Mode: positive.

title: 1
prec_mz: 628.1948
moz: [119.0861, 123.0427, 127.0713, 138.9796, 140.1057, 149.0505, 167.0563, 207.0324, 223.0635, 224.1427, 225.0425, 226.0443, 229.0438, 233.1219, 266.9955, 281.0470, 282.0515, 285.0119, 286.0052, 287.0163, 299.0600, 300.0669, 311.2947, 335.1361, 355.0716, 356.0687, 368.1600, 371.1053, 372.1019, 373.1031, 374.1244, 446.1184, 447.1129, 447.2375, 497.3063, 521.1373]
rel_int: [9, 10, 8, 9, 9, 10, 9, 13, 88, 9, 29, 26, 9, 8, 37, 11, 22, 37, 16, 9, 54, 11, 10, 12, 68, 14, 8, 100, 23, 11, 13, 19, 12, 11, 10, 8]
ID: Likely siloxane background ion. It comes off at 11.0 min.

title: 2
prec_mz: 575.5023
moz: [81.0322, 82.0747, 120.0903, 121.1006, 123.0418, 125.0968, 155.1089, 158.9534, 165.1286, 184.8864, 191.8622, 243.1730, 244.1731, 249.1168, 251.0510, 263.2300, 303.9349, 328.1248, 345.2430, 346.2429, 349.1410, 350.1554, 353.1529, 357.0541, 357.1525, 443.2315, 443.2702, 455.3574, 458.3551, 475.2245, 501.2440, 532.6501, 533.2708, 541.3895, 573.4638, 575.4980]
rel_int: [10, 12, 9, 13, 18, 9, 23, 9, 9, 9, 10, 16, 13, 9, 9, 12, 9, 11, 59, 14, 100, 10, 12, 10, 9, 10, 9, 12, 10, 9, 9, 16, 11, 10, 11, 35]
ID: Low-mass fragments fit 125.0968 C8H13O+, 121.1006 C9H13+. No confident formula. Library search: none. It comes off at 10.6 min.

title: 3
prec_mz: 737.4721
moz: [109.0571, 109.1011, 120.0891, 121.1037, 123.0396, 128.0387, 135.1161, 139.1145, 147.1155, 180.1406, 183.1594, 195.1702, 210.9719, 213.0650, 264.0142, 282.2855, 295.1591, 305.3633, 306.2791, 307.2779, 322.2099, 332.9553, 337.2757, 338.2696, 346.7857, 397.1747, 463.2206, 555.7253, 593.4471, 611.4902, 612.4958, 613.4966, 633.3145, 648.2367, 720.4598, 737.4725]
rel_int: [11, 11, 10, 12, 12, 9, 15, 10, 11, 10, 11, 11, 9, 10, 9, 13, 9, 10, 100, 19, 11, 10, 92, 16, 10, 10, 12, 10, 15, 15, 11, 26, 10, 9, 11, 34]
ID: Low-mass fragments fit 135.1161 C10H15+, 109.1011 C8H13+. No confident formula. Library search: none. It comes off at 11.2 min.

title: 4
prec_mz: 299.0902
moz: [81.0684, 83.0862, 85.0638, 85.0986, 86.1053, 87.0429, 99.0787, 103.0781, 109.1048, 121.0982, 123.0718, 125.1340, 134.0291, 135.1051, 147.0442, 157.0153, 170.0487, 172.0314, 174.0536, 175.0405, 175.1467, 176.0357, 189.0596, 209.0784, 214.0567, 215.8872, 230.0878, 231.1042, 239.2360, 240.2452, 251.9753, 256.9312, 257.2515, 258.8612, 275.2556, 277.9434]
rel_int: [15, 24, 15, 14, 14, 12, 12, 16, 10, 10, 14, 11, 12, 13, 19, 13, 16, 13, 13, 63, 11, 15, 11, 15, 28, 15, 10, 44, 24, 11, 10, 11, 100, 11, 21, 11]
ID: Ion formula probably C15H16NaO5+. A better scan would help confirm this. Some main peaks are unassigned, so the spectrum may be mixed. It comes off at 9.9 min.

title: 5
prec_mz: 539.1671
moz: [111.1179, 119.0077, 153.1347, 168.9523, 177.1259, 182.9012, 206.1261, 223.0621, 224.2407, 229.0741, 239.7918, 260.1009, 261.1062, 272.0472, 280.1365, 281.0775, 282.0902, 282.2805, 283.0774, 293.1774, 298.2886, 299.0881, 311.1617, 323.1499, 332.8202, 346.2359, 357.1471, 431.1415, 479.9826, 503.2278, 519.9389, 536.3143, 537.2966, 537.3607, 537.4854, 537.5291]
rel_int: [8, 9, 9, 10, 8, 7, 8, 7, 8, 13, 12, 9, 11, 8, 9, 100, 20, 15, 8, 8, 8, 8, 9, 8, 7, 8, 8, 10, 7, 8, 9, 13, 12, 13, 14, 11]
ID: Ion formula C30H28NaO8+; adduct and structure open. A better scan would help confirm this. Some main peaks are unassigned, so the spectrum may be mixed. It comes off at 10.9 min.

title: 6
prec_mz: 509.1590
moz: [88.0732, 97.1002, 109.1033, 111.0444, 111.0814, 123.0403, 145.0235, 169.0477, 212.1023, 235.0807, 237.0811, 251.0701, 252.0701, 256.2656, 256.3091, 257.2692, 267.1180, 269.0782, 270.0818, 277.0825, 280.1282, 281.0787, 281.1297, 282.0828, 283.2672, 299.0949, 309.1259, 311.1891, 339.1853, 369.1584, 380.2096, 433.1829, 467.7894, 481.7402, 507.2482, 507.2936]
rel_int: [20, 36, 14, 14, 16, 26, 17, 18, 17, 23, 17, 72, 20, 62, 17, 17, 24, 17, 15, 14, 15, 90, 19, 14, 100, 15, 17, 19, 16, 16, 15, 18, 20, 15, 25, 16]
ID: Low-mass fragments fit 111.0444 C6H7O2+, 97.1002 C7H13+. No confident formula. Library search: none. It comes off at 12.0 min.

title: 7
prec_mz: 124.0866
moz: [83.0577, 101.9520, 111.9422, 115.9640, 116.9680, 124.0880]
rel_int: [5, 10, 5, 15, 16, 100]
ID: Ion formula probably C6H10N3+. This spectrum alone may not be enough to confirm it. It comes off at 11.7 min.

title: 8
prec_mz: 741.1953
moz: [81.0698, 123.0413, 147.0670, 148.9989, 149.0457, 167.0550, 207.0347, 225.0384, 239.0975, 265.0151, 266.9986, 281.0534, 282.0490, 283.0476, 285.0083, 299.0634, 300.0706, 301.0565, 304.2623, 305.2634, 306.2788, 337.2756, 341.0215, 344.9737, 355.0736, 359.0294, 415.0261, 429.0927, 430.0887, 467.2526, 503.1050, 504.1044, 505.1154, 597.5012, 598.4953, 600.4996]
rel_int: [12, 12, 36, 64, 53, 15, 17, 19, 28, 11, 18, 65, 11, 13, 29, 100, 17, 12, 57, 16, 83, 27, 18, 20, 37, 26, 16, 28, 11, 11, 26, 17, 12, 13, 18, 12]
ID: Low-mass fragments fit 81.0698 C6H9+. No confident formula. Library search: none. It comes off at 12.5 min.

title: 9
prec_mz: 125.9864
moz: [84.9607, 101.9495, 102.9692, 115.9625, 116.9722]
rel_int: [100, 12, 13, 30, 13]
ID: Likely inorganic or metal-containing ion. It comes off at 9.5 min.

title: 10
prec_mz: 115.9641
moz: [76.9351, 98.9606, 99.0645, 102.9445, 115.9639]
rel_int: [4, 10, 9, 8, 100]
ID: Likely inorganic or metal-containing ion. It comes off at 11.6 min.

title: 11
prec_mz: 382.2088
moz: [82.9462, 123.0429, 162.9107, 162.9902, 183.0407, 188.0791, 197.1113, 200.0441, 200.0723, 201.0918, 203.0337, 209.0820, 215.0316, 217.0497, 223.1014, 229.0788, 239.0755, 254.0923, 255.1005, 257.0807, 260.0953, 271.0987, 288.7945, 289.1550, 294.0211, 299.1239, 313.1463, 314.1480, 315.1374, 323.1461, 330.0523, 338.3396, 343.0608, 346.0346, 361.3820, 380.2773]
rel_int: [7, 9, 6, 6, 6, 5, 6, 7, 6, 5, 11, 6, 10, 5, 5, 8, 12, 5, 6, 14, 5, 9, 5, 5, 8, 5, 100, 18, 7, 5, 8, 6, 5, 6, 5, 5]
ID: Ion formula probably C24H29O4+. The selected precursor is its M+1 isotope peak. It comes off at 10.4 min.

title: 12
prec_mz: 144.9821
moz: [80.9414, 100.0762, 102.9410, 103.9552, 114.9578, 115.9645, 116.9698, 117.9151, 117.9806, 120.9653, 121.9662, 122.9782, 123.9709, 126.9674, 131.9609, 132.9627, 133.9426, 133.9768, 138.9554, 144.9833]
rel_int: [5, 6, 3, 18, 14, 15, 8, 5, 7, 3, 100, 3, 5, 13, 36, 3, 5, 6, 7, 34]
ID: Likely inorganic or metal-containing ion. It comes off at 12.6 min.

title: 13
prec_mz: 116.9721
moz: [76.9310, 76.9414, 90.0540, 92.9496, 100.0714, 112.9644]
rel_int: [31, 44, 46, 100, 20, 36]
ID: Likely inorganic or metal-containing ion. It comes off at 11.0 min.

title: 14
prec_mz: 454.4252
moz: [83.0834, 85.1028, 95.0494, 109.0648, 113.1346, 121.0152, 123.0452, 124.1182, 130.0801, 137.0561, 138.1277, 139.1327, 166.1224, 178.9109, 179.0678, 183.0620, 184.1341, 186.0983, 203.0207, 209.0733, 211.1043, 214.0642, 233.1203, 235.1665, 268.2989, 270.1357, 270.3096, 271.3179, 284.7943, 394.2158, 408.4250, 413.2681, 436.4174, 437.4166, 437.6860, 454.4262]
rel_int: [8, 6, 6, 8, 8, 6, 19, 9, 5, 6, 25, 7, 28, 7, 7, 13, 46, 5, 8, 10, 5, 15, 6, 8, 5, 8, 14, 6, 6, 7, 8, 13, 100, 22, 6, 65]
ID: Ion formula probably C28H56NO3+. It comes off at 11.3 min.

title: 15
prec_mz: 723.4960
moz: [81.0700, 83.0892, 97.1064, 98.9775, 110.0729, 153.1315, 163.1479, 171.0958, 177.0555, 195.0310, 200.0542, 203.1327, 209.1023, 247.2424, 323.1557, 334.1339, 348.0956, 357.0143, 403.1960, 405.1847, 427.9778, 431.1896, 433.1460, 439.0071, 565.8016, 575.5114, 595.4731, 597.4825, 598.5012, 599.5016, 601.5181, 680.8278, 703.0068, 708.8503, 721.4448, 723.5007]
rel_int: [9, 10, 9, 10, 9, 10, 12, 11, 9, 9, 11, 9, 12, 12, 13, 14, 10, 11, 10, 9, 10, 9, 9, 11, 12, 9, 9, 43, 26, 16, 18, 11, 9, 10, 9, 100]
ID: Low-mass fragments fit 163.1479 C12H19+, 81.0700 C6H9+. No confident formula. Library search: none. It comes off at 9.9 min.

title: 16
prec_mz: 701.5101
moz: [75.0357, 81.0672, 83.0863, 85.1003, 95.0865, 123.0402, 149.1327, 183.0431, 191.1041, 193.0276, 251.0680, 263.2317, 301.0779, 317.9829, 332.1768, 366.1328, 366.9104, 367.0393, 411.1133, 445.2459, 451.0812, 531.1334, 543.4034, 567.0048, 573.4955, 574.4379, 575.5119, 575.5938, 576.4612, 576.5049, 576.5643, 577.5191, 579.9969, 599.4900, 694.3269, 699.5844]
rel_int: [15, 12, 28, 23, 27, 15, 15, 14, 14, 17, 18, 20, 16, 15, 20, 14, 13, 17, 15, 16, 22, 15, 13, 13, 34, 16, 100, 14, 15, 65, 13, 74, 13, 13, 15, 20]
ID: Ion formula probably C39H74O8P+. It comes off at 10.0 min.

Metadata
MS platform: maXis 4G
Run details: method: maXis 4G LC-MS; run type: blank
Study: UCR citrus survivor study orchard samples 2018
